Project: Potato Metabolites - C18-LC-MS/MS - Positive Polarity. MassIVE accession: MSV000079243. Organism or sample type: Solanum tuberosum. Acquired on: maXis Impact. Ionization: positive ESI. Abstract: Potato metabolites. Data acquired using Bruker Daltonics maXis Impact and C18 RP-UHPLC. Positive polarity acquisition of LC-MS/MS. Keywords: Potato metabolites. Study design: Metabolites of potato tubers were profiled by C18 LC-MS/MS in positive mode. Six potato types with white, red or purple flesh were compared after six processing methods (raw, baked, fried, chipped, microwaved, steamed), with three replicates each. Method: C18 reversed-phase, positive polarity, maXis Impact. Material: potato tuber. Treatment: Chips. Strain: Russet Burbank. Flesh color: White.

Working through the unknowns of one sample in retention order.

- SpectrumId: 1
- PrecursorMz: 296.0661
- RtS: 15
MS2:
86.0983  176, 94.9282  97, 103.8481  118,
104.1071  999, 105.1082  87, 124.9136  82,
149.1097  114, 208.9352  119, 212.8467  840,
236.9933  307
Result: Tentatively Glycero-3-phosphocholine, C[N+](C)(C)CCOP(=O)([O-])OCC(O)CO (C8H20NO6P, [M+K]+).
Peak formulas, by exact mass: 236.9933: C5H11KO6P+ (C3H9N lost); 104.1071: C5H14NO+
Possible structures for C8H20NO6P [M+K]+ (probability): Glycero-3-phosphocholine, C[N+](C)(C)CCOP(=O)([O-])OCC(O)CO (0.69); other (0.31)

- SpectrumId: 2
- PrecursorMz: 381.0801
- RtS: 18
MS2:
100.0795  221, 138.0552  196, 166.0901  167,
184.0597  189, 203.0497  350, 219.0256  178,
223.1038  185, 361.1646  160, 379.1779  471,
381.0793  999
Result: Likely inorganic or metal-containing ion. A better scan would help confirm this.

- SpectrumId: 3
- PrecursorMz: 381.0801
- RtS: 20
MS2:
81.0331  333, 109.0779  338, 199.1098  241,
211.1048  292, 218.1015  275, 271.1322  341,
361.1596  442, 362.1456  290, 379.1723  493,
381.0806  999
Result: Likely inorganic or metal-containing ion. A better scan would help confirm this.

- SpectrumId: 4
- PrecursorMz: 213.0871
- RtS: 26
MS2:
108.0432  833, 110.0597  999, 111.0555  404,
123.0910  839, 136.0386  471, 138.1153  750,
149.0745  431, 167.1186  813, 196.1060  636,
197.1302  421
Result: Best ion formula, uncertain: C9H13N2O4+. A better scan would help confirm this.

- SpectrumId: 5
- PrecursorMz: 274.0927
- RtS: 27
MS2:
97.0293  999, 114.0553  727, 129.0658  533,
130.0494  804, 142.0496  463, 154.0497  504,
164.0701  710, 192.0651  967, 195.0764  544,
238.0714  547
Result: Ion C11H16NO7+, likely [M+H]+ of C11H15NO7; structure open. Likely class: Carboxylic acids and derivatives.
Peak formulas, by exact mass: 238.0714: C11H12NO5+ (2 H2O lost); 192.0651: C10H10NO3+ (CH6O4 lost); 164.0701: C9H10NO2+; 154.0497: C7H8NO3+; 142.0496: C6H8NO3+; 130.0494: C5H8NO3+; 114.0553: C5H8NO2+; 97.0293: C5H5O2+
Possible structures for C11H17NO8 [M+H-H2O]+ (probability): O=C(O)C1CCC(=O)N1CC1(O)OCC(O)C(O)C1O (0.08); N-Fructosyl pyroglutamate, O=C(O)C1CCC(=O)N1CC1(O)OC(CO)C(O)C1O (0.07); other (0.85)

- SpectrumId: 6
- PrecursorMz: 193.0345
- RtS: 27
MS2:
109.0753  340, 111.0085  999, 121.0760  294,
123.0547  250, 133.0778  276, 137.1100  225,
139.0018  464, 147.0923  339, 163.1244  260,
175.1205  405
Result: Tentatively Citric acid, O=C(O)CC(O)(CC(=O)O)C(=O)O (C6H8O7, [M+H]+). Some main peaks are unassigned, so the spectrum may be mixed.

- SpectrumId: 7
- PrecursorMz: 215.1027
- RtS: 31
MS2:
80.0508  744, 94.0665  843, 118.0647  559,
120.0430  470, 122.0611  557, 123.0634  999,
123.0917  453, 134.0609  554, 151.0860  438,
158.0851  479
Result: Best ion formula, uncertain: C9H15N2O4+.

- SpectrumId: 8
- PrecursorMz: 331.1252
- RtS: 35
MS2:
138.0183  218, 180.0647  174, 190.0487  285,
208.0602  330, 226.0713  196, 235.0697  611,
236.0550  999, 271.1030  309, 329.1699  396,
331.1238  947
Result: Ion C12H19N4O7+, likely [M+H]+ of C12H18N4O7; structure open.
Peak formulas, by exact mass: 331.1238: C12H19N4O7+ precursor; 271.1030: C10H15N4O5+ (C2H4O2 lost); 236.0550: C11H10NO5+ (CH9N3O2 lost); 235.0697: C11H11N2O4+ (CH8N2O3 lost); 226.0713: C10H12NO5+; 208.0602: C10H10NO4+; 190.0487: C10H8NO3+; 180.0647: C9H10NO3+; 138.0183: C6H4NO3+

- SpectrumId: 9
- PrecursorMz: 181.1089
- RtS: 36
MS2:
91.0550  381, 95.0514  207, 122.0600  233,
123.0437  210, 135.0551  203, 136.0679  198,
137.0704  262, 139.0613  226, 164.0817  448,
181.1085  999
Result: Best ion formula, uncertain: C8H13N4O+.
Peak formulas, by exact mass: 181.1085: C8H13N4O+ precursor; 164.0817: C8H10N3O+ (NH3 lost); 139.0613: C5H7N4O+ (C3H6 lost); 137.0704: C7H9N2O+ (CH4N2 lost); 135.0551: C7H7N2O+ (CH6N2 lost); 123.0437: C5H5N3O+•; 122.0600: C7H8NO+ (CH5N3 lost)

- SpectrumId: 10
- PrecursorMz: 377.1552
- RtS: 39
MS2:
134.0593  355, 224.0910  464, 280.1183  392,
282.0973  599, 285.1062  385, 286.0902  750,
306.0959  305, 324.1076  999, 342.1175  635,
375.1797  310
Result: Ion C15H25N2O9+, likely [M+H]+ of C15H24N2O9; structure open.
Peak formulas, by exact mass: 342.1175: C15H20NO8+ (H2O + NH3 lost); 324.1076: C15H18NO7+ (2 H2O + NH3 lost); 306.0959: C15H16NO6+ (H9NO3 lost); 286.0902: C12H16NO7+ (C3H9NO2 lost); 285.1062: C12H17N2O6+ (C3H8O3 lost); 282.0973: C13H16NO6+ (C2H9NO3 lost); 280.1183: C14H18NO5+ (CH7NO4 lost); 224.0910: C11H14NO4+; 134.0593: C8H8NO+

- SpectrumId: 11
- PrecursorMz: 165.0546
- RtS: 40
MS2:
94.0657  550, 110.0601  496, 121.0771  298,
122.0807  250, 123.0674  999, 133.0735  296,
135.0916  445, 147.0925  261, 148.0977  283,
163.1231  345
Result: Best ion formula, uncertain: C9H9O3+. A better scan would help confirm this. Some main peaks are unassigned, so the spectrum may be mixed.

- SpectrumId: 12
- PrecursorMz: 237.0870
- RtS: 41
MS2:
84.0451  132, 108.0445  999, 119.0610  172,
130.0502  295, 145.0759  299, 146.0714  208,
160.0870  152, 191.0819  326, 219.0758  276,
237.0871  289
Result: Ion formula C11H13N2O4+; adduct and structure open. A better scan would help confirm this.
Peak formulas, by exact mass: 237.0871: C11H13N2O4+ precursor; 219.0758: C11H11N2O3+ (H2O lost); 191.0819: C10H11N2O2+ (CH2O2 lost); 146.0714: C10H10O+•; 145.0759: C9H9N2+ (C2H4O4 lost); 130.0502: C5H8NO3+; 119.0610: C7H7N2+; 108.0445: C6H6NO+; 84.0451: C4H6NO+

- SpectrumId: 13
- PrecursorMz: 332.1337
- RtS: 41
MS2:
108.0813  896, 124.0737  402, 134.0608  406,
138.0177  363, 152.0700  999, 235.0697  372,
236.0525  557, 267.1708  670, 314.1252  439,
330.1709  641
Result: Ion C14H22NO8+, likely [M+H]+ of C14H21NO8; structure open. A better scan would help confirm this.
Peak formulas, by exact mass: 314.1252: C14H20NO7+ (H2O lost); 152.0700: C8H10NO2+; 138.0177: C6H4NO3+; 134.0608: C8H8NO+; 108.0813: C7H10N+

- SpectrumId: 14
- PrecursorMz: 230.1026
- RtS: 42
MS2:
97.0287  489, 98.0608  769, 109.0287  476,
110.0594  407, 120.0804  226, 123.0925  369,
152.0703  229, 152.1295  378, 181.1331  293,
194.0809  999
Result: Best ion formula, uncertain: C10H16NO5+.
Peak formulas, by exact mass: 194.0809: C10H12NO3+ (2 H2O lost); 152.0703: C8H10NO2+ (C2H6O3 lost); 120.0804: C8H10N+; 110.0594: C6H8NO+; 109.0287: C6H5O2+; 98.0608: C5H8NO+; 97.0287: C5H5O2+
Possible structures for C10H17NO6 [M+H-H2O]+ (probability): 1-[(2,3,4,5-tetrahydroxyoxan-2-yl)methyl]pyrrolidin-2-one, O=C1CCCN1CC1(O)OCC(O)C(O)C1O (0.10); other (0.90)

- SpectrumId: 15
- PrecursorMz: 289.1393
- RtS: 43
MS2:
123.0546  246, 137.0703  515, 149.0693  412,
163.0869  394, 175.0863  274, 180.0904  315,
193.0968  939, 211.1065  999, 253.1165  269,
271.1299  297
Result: Tentatively 1-[5-(3,4-dihydroxybutyl)pyrazin-2-yl]butane-1,2,3,4-tetrol, OCC(O)CCc1cnc(C(O)C(O)C(O)CO)cn1 or a related isomer (C12H20N2O6, [M+H]+).
Peak formulas, by exact mass: 271.1299: C12H19N2O5+ (H2O lost); 253.1165: C12H17N2O4+ (2 H2O lost); 211.1065: C10H15N2O3+ (C2H6O3 lost); 193.0968: C10H13N2O2+ (C2H8O4 lost); 180.0904: C9H12N2O2+•; 175.0863: C10H11N2O+; 163.0869: C9H11N2O+; 137.0703: C7H9N2O+; 123.0546: C6H7N2O+

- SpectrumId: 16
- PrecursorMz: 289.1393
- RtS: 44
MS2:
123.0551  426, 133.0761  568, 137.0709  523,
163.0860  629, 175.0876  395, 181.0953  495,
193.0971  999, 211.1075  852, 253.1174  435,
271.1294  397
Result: Tentatively 1-[5-(3,4-dihydroxybutyl)pyrazin-2-yl]butane-1,2,3,4-tetrol, OCC(O)CCc1cnc(C(O)C(O)C(O)CO)cn1 or a related isomer (C12H20N2O6, [M+H]+).
Peak formulas, by exact mass: 271.1294: C12H19N2O5+ (H2O lost); 253.1174: C12H17N2O4+ (2 H2O lost); 211.1075: C10H15N2O3+ (C2H6O3 lost); 193.0971: C10H13N2O2+ (C2H8O4 lost); 175.0876: C10H11N2O+; 163.0860: C9H11N2O+; 137.0709: C7H9N2O+; 133.0761: C8H9N2+; 123.0551: C6H7N2O+

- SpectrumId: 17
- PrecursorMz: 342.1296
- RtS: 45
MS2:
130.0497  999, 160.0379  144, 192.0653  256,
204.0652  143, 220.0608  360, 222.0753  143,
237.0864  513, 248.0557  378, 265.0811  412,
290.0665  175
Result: Ion C14H20N3O7+, likely [M+NH4]+ of C14H16N2O7; structure open.
Peak formulas, by exact mass: 265.0811: C12H13N2O5+ (C2H7NO2 lost); 248.0557: C12H10NO5+ (C2H10N2O2 lost); 237.0864: C11H13N2O4+; 222.0753: C11H12NO4+; 220.0608: C11H10NO4+; 204.0652: C11H10NO3+; 192.0653: C10H10NO3+; 130.0497: C5H8NO3+

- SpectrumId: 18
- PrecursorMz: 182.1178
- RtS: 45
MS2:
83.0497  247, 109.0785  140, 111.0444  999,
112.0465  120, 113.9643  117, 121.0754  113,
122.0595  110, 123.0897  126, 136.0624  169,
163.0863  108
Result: Ion C10H16NO2+, likely [M+H]+ of C10H15NO2; structure open.
Peak formulas, by exact mass: 122.0595: C7H8NO+ (C3H8O lost); 111.0444: C6H7O2+ (C4H9N lost); 83.0497: C5H7O+ (C5H9NO lost)

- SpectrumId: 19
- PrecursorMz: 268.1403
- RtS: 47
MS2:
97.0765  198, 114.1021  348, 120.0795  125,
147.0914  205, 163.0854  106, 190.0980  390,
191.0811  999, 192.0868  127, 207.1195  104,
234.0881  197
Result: Ion C11H18N5O3+, likely [M+H]+ of C11H17N5O3; structure open.
Peak formulas, by exact mass: 191.0811: C10H11N2O2+ (CH7N3O lost); 190.0980: C10H12N3O+ (CH6N2O2 lost); 120.0795: C8H10N+; 114.1021: C5H12N3+; 97.0765: C5H9N2+

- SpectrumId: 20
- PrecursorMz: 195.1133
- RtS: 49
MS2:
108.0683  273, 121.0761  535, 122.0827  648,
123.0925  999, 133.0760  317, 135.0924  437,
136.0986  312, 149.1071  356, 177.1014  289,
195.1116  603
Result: Ion C10H15N2O2+, likely [M+H]+ of C10H14N2O2; structure open.
Peak formulas, by exact mass: 195.1116: C10H15N2O2+ precursor; 177.1014: C10H13N2O+ (H2O lost); 149.1071: C9H13N2+ (CH2O2 lost); 136.0986: C8H12N2+•; 133.0760: C8H9N2+ (C2H6O2 lost); 123.0925: C7H11N2+ (C3H4O2 lost); 122.0827: C7H10N2+•; 121.0761: C7H9N2+ (C3H6O2 lost); 108.0683: C6H8N2+•

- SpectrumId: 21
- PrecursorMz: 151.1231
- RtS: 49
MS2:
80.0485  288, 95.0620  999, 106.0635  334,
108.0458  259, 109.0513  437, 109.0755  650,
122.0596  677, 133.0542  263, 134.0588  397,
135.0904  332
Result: Ion C9H15N2+, likely [M+H]+ of C9H14N2; structure open. Some main peaks are unassigned, so the spectrum may be mixed.

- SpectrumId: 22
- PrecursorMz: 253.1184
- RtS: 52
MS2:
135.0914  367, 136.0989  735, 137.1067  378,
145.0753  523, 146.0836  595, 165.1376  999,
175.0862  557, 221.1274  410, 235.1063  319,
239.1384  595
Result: Best ion formula, uncertain: C12H17N2O4+.
Peak formulas, by exact mass: 235.1063: C12H15N2O3+ (H2O lost); 175.0862: C10H11N2O+ (C2H6O3 lost); 165.1376: C10H17N2+ (C2O4 lost); 146.0836: C9H10N2+•; 145.0753: C9H9N2+; 137.1067: C8H13N2+; 136.0989: C8H12N2+•

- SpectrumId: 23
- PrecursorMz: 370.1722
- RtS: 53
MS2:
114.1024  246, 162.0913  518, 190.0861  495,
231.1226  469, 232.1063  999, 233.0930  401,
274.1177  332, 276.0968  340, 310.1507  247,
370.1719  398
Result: Neutral losses: C2H4O2 to 310.1507. No confident formula. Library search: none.

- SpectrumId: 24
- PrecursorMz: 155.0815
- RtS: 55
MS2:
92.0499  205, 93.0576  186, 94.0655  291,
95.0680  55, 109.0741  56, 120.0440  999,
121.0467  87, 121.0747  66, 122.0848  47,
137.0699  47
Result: Ion C7H11N2O2+, likely [M+H]+ of C7H10N2O2; structure open.
Peak formulas, by exact mass: 137.0699: C7H9N2O+ (H2O lost); 120.0440: C7H6NO+ (H2O + NH3 lost); 94.0655: C6H8N+ (CH3NO2 lost); 93.0576: C6H7N+•; 92.0499: C6H6N+ (CH5NO2 lost)

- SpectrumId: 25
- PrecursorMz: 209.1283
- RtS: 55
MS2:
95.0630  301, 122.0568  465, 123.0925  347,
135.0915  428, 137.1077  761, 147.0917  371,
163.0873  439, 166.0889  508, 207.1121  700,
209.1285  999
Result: Best ion formula, uncertain: C11H17N2O2+.

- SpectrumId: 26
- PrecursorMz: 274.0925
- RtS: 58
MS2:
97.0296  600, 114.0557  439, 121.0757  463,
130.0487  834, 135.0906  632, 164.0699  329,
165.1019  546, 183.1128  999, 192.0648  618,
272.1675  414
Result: Ion formula C11H16NO7+; adduct and structure open. A better scan would help confirm this.

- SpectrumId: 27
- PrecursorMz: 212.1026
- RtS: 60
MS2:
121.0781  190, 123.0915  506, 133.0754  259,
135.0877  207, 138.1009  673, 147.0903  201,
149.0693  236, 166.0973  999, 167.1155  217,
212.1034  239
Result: Ion C9H14N3O3+, likely [M+H]+ of C9H13N3O3; structure open.

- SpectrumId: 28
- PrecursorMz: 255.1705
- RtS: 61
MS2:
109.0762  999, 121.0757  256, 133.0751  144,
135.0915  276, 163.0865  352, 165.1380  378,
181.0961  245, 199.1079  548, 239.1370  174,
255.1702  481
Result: Neutral losses: C4H8 to 199.1079. Fragments with one fitting formula: 121.0757 C7H9N2+, 109.0762 C6H9N2+. Ranked ion formulas (unconfirmed): C13H23N2O3+ 0.44. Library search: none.

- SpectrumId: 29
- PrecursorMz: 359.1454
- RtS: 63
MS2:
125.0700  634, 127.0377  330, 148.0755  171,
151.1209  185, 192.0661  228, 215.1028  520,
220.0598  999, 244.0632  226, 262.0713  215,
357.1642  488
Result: No confident formula. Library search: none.

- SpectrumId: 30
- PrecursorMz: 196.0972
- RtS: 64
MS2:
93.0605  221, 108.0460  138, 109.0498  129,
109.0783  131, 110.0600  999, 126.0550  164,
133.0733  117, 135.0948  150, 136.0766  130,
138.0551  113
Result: Ion C10H14NO3+, likely [M+H]+ of C10H13NO3; structure open.
Peak formulas, by exact mass: 138.0551: C7H8NO2+ (C3H6O lost); 136.0766: C8H10NO+ (C2H4O2 lost); 126.0550: C6H8NO2+ (C4H6O lost); 110.0600: C6H8NO+ (C4H6O2 lost)
Possible structures for C10H13NO3 [M+H]+ (probability): N-[4-(2-hydroxyethoxy)phenyl]acetamide, CC(=O)Nc1ccc(OCCO)cc1 (0.37); Luteoethanone B, COC1=CC(C(C)=O)=CN(C)C12CO2 (0.04); other (0.59)

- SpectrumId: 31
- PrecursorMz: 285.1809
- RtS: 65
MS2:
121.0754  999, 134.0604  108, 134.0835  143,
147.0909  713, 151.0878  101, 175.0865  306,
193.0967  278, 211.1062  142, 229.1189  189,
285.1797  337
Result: Best ion formula, uncertain: C14H25N2O4+.
Peak formulas, by exact mass: 285.1797: C14H25N2O4+ precursor; 229.1189: C10H17N2O4+ (C4H8 lost); 211.1062: C10H15N2O3+ (C4H10O lost); 134.0835: C8H10N2+•; 134.0604: C8H8NO+; 121.0754: C7H9N2+

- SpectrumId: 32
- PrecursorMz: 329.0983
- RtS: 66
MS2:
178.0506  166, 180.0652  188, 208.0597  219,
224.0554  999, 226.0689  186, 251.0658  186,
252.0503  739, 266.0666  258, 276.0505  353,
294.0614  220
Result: Ion C13H17N2O8+, likely [M+H]+ of C13H16N2O8; structure open.
Peak formulas, by exact mass: 294.0614: C13H12NO7+ (H2O + NH3 lost); 276.0505: C13H10NO6+ (2 H2O + NH3 lost); 266.0666: C12H12NO6+ (CH5NO2 lost); 252.0503: C11H10NO6+ (C2H7NO2 lost); 251.0658: C11H11N2O5+ (C2H6O3 lost); 224.0554: C10H10NO5+; 208.0597: C10H10NO4+; 180.0652: C9H10NO3+; 178.0506: C9H8NO3+

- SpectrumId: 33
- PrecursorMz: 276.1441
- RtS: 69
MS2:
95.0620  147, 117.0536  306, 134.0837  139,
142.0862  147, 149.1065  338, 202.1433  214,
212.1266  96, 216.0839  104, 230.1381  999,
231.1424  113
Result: Best ion formula, uncertain: C12H22NO6+. Likely class: Carboxylic acids and derivatives.
Peak formulas, by exact mass: 230.1381: C11H20NO4+ (CH2O2 lost); 212.1266: C11H18NO3+ (CH2O2 + H2O lost); 202.1433: C10H20NO3+ (C2H2O3 lost); 142.0862: C7H12NO2+; 117.0536: C5H9O3+

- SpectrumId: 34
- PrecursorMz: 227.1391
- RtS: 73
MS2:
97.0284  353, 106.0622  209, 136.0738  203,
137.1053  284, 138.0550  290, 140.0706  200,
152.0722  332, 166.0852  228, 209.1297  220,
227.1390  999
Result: Ion C11H19N2O3+, likely [M+H]+ of C11H18N2O3; structure open.
